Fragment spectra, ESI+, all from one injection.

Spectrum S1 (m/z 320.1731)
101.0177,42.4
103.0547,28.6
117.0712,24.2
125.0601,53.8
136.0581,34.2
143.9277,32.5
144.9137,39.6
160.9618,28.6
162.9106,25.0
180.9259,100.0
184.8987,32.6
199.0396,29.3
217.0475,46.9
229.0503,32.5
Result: Low-mass fragments fit 125.0601 C7H9O2+, 103.0547 C8H7+. Observed at 1.2 min.

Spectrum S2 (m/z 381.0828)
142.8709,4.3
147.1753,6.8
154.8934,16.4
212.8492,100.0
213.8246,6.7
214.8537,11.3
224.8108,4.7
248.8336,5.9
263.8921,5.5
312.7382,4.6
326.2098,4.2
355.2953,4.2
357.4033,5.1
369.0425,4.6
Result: Reads as inorganic or metal-containing ion. Observed at 2.0 min.

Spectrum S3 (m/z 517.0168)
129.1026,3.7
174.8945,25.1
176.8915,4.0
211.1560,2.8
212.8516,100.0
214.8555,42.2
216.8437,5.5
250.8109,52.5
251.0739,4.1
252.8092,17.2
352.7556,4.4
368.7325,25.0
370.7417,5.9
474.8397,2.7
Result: Reads as inorganic or metal-containing ion. Observed at 1.8 min.

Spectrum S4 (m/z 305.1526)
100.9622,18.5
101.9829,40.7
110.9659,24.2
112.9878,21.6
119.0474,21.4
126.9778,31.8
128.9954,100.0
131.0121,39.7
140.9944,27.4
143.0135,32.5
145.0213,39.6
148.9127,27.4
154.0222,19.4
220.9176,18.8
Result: No annotation. Observed at 1.5 min.

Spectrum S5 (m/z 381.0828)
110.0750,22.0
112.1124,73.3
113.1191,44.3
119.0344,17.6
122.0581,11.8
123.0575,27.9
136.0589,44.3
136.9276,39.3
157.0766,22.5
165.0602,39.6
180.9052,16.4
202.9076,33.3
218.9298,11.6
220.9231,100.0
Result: Low-mass fragments fit 157.0766 C10H9N2+, 119.0344 C4H7O4+, 112.1124 C7H14N+. Observed at 2.2 min.

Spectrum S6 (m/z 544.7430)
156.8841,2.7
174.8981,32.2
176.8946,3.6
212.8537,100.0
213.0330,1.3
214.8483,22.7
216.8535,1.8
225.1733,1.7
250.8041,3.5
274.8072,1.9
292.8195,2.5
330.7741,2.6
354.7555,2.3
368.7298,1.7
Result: Reads as inorganic or metal-containing ion. Observed at 1.9 min.

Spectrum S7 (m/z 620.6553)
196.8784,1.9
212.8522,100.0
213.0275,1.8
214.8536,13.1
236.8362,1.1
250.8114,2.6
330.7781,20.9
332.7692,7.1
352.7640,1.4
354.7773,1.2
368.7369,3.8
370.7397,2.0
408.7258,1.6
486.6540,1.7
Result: Reads as inorganic or metal-containing ion. Observed at 1.8 min.

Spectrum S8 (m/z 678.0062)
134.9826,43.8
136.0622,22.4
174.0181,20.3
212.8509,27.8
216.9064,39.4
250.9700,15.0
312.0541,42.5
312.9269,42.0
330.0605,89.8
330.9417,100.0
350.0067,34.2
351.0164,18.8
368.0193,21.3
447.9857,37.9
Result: Best ion formula, uncertain: C15H24KN5O17P3+. Observed at 2.3 min.
Peak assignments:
136.0622 = C5H6N5+

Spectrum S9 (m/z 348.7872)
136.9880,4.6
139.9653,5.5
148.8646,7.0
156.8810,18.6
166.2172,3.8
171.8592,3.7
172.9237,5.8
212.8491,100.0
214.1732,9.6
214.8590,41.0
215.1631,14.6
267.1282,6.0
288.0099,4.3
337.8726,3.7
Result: Reads as inorganic or metal-containing ion. Observed at 1.7 min.

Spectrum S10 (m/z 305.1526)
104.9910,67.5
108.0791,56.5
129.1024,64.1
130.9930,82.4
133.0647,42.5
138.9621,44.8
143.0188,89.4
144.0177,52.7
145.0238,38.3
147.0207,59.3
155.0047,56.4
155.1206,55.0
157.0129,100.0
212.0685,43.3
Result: Low-mass fragments fit 129.1024 C6H13N2O+. Observed at 1.3 min.

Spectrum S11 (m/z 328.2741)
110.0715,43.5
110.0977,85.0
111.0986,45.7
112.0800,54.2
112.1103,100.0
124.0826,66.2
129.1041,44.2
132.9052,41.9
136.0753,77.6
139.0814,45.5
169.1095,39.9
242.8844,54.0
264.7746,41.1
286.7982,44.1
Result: Low-mass fragments fit 110.0715 C5H8N3+. Commonly read as 110.0715 (histidine immonium), though other structures fit. Observed at 1.5 min.

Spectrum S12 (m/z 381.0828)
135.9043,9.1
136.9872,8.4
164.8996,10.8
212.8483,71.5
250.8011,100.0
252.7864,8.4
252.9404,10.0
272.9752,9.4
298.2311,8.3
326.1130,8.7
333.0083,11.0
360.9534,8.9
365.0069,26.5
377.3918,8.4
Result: Reads as inorganic or metal-containing ion. Observed at 1.6 min.

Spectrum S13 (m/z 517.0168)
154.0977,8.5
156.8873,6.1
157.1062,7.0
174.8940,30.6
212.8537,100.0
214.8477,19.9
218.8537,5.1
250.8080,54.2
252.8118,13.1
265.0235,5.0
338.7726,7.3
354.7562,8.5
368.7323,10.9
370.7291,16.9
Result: Reads as inorganic or metal-containing ion. Observed at 1.9 min.

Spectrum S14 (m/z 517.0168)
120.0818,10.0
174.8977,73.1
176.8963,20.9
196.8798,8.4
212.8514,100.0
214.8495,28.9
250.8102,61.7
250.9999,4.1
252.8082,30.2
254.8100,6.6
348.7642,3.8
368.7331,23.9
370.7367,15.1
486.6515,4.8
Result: Reads as inorganic or metal-containing ion. Observed at 2.0 min.

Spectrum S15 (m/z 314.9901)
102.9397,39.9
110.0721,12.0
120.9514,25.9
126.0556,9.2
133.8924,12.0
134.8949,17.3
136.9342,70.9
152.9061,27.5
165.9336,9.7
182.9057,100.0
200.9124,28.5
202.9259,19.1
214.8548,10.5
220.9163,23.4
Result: Reads as inorganic or metal-containing ion. Observed at 2.2 min.

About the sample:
Listed for the study as a whole: Human, Rat, Mouse, Monkey
Instrument: 6530 QTOF/MS
Material: liver microsomes
Time: 4 h
Project: sildenafil citrate in vitro metabolism data at human, rat, mouse, monkey, dog microsome
